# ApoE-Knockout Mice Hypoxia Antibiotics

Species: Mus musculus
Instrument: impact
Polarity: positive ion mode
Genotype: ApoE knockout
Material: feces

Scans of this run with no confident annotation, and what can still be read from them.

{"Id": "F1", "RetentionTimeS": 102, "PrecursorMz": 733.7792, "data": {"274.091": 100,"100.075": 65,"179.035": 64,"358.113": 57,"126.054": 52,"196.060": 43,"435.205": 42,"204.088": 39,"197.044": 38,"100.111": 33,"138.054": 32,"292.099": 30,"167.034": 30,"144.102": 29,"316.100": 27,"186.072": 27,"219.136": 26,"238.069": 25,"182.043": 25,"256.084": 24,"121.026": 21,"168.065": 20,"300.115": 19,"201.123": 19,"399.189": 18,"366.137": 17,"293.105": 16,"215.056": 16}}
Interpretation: Low-mass fragments fit 168.065 C8H10NO3+, 100.111 C6H14N+.

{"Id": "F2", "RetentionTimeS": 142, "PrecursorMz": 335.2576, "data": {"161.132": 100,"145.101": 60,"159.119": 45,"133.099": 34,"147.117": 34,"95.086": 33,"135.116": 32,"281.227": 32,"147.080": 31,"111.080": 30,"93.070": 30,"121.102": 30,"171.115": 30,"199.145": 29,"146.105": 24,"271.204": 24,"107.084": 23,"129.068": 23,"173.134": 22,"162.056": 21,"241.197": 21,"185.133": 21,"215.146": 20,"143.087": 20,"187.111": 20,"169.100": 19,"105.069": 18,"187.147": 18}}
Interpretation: Composition C21H35O3+; not identified further. Another ion of the same compound would help confirm this.

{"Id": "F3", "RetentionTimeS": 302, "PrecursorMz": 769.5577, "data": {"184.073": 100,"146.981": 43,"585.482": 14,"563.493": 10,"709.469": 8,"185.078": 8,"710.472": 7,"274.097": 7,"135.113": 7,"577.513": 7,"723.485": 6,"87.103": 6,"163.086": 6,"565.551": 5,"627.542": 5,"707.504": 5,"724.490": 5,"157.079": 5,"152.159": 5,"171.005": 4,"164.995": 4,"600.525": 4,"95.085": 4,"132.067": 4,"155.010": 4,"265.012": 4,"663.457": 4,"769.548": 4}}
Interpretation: Ion formula probably C43H79NO8P+.
